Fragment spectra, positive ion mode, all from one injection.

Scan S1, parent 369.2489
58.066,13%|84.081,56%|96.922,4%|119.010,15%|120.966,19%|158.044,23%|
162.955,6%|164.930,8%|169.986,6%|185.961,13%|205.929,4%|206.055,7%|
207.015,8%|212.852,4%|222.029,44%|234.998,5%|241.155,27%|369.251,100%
By mass alone: 84.081 C5H10N+, 58.066 C3H8N+. Commonly read as 84.081 (lysine or pipecolate immonium), though other structures fit. No formula scored well. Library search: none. It comes off at 0.3 min.

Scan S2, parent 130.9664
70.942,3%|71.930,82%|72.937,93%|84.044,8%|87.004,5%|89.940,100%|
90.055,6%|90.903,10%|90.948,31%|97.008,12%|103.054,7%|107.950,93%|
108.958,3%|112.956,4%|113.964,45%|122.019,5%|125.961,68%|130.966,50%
Probably not a sample metabolite as such: iron adduct ion, FeC2H5NO2+. It comes off at 0.5 min.

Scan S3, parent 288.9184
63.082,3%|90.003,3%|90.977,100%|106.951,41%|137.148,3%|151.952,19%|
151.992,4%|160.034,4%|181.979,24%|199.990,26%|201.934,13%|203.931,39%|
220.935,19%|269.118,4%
Likely inorganic or metal-containing ion. It comes off at 0.2 min.

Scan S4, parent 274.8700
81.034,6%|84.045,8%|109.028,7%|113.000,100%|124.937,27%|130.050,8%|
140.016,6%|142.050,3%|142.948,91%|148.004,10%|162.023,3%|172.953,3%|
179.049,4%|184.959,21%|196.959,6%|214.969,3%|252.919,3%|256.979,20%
Likely inorganic or metal-containing ion. A better scan would help confirm this. It comes off at 0.3 min.

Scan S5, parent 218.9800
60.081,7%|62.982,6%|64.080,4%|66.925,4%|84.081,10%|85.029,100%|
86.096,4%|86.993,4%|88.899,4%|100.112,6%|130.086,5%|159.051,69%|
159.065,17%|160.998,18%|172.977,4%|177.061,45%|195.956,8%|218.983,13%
Likely inorganic or metal-containing ion. A better scan would help confirm this. It comes off at 0.2 min.

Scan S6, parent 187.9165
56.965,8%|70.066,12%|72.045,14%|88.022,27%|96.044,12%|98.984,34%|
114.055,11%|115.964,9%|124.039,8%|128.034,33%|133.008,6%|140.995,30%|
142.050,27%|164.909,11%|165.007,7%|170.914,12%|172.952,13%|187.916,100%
Likely inorganic or metal-containing ion. A better scan would help confirm this. It comes off at 0.3 min.

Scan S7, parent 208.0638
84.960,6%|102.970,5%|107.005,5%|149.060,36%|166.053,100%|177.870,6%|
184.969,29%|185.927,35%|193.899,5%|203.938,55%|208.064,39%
Ion formula probably C7H14NO4S+. Another ion of the same compound would help confirm this. It comes off at 0.5 min.

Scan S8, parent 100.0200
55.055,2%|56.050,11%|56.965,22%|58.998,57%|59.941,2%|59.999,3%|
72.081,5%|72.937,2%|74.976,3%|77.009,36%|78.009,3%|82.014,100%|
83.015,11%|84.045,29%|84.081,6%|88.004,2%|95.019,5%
No formula scored well. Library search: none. It comes off at 0.2 min.

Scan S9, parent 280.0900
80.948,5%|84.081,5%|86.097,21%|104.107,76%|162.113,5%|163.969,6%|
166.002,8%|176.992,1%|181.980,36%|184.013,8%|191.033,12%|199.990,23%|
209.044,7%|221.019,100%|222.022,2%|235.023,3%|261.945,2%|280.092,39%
By mass alone: 86.097 C5H12N+. Commonly read as 86.097 (leucine or isoleucine immonium), though other structures fit. No formula scored well. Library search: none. It comes off at 0.3 min.

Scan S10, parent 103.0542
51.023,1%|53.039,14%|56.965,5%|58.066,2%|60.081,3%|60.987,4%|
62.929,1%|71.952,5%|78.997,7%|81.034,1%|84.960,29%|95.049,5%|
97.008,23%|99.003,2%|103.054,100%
Ion formula C8H7+; adduct and structure open. A better scan would help confirm this. It comes off at 0.5 min.

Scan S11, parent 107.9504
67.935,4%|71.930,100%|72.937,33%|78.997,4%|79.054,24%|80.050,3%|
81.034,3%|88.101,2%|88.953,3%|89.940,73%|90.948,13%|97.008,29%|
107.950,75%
Likely inorganic or metal-containing ion. It comes off at 0.4 min.

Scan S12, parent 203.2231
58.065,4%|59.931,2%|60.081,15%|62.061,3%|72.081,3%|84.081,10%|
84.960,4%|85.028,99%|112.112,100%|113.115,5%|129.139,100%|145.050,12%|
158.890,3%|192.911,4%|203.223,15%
C10H26N4, seen as [M+H]+; assigned to Spermine, NCCCNCCCCNCCCN. Some main peaks are unassigned, so the spectrum may be mixed. It comes off at 0.5 min.

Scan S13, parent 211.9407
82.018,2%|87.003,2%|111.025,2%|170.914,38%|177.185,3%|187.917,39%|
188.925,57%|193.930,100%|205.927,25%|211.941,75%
Likely inorganic or metal-containing ion. It comes off at 0.4 min.

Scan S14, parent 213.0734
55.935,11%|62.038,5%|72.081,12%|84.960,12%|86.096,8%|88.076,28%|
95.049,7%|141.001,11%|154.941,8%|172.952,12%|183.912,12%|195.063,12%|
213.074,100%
Losses from the precursor: H2O to 195.063. No formula scored well. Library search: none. It comes off at 0.5 min.

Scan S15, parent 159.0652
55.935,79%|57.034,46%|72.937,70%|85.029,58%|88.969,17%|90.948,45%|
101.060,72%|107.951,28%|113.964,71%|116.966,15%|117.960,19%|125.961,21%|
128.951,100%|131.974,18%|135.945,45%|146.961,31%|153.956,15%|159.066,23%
By mass alone: 101.060 C5H9O2+, 85.029 C4H5O2+, 57.034 C3H5O+. No formula scored well. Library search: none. It comes off at 0.4 min.

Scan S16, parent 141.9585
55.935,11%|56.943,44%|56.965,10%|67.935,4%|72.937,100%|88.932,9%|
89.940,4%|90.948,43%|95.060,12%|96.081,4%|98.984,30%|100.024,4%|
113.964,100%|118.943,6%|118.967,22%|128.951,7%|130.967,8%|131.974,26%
Likely inorganic or metal-containing ion. It comes off at 0.3 min.

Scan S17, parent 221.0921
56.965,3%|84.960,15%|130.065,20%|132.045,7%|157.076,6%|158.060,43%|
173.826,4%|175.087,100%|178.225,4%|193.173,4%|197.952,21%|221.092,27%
Tentatively Oxindolylalanine, NC(CC1C(=O)Nc2ccccc21)C(=O)O (C11H12N2O3, [M+H]+). It comes off at 0.5 min.
Annotated peaks: 130.065: C9H8N+ | 132.045: C8H6NO+ | 157.076: C10H9N2+ | 158.060: C10H8NO+ | 175.087: C10H11N2O+ | 221.092: C11H13N2O3+ (precursor)
Ranked candidates for C11H12N2O3 [M+H]+: 0.65 Oxindolylalanine, NC(CC1C(=O)Nc2ccccc21)C(=O)O | 0.06 O=C(O)C1CC2c3ccccc3NOC2N1 | 0.29 other

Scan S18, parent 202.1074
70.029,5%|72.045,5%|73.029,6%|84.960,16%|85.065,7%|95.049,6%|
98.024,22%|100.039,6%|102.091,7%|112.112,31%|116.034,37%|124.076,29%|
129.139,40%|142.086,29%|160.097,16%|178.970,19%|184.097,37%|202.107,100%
Likely pantothenic acid, CC(C)(CO)C(O)C(=O)NCCC(=O)O (C9H17NO5, [M+H-H2O]+). Class: Organooxygen compounds. It comes off at 0.5 min.
Annotated peaks: 70.029: C3H4NO+ | 72.045: C3H6NO+ | 73.029: C3H5O2+ | 85.065: C5H9O+ | 95.049: C6H7O+ | 98.024: C4H4NO2+ | 100.039: C4H6NO2+ | 102.091: C5H12NO+ | 112.112: C7H14N+ | 116.034: C4H6NO3+ | 124.076: C7H10NO+ | 142.086: C7H12NO2+ | 160.097: C7H14NO3+ | 184.097: C9H14NO3+ | 202.107: C9H16NO4+ (precursor)
Ranked candidates for C9H17NO5 [M+H-H2O]+: 0.84 pantothenic acid, CC(C)(CO)C(O)C(=O)NCCC(=O)O | 0.16 other

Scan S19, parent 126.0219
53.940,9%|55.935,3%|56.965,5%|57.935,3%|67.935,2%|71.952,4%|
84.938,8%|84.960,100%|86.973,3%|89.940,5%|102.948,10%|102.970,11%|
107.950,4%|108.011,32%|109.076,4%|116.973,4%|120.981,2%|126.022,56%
Ion formula C2H8NO3S+; adduct and structure open. Some main peaks are unassigned, so the spectrum may be mixed. It comes off at 0.4 min.

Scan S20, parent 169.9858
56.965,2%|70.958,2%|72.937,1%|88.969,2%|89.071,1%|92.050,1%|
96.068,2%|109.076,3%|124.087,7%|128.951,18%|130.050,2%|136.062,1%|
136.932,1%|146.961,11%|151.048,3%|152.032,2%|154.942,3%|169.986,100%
Likely inorganic or metal-containing ion. It comes off at 0.3 min.

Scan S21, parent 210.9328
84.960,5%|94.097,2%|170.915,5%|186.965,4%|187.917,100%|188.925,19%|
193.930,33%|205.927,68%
Likely inorganic or metal-containing ion. It comes off at 0.4 min.

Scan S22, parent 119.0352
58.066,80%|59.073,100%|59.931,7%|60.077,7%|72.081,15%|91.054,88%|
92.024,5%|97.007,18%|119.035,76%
Ion formula probably C5H3N4+. Another ion of the same compound would help confirm this. It comes off at 0.3 min.

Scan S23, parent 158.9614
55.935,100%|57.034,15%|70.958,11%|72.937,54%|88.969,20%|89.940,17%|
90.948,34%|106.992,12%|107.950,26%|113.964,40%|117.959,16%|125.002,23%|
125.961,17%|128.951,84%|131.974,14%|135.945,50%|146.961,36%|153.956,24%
Likely inorganic or metal-containing ion. It comes off at 0.4 min.

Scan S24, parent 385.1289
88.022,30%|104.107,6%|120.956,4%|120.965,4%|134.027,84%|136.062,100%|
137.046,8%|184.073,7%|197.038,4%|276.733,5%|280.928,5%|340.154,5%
Likely S-adenosylhomocysteine, Nc1ncnc2c1ncn2C1OC(CSCCC(N)C(=O)O)C(O)C1O (C14H20N6O5S, [M+H]+). It comes off at 0.3 min.
Annotated peaks: 88.022: C3H6NS+ | 104.107: C5H14NO+ | 134.027: C4H8NO2S+ | 136.062: C5H6N5+ protonated adenine | 137.046: C5H5N4O+ | 197.038: C8H9N2O2S+
Ranked candidates for C14H20N6O5S [M+H]+: 0.90 S-adenosylhomocysteine, Nc1ncnc2c1ncn2C1OC(CSCCC(N)C(=O)O)C(O)C1O | 0.10 other

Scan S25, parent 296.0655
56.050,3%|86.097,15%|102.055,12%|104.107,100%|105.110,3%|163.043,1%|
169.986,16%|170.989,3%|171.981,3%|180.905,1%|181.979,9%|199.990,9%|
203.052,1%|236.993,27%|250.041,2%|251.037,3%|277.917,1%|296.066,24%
Likely Glycero-3-phosphocholine, C[N+](C)(C)CCOP(=O)([O-])OCC(O)CO (C8H20NO6P, [M+K]+). It comes off at 0.3 min.
Annotated peaks: 86.097: C5H12N+ | 102.055: C4H8NO2+ | 104.107: C5H14NO+ choline | 236.993: C5H11KO6P+ | 296.066: C8H20KNO6P+ (precursor)
Ranked candidates for C8H20NO6P [M+K]+: 0.82 Glycero-3-phosphocholine, C[N+](C)(C)CCOP(=O)([O-])OCC(O)CO | 0.18 other

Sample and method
Sample origin: Mus musculus
MS platform: Q Exactive
Preparation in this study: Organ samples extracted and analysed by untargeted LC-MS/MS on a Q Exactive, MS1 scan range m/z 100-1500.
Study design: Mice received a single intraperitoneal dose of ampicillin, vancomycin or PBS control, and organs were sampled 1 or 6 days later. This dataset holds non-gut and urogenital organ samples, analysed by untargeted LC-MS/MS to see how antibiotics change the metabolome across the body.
Sample: sex: female; material: heart
Title: ABX 3D Mouse Plates 22-28
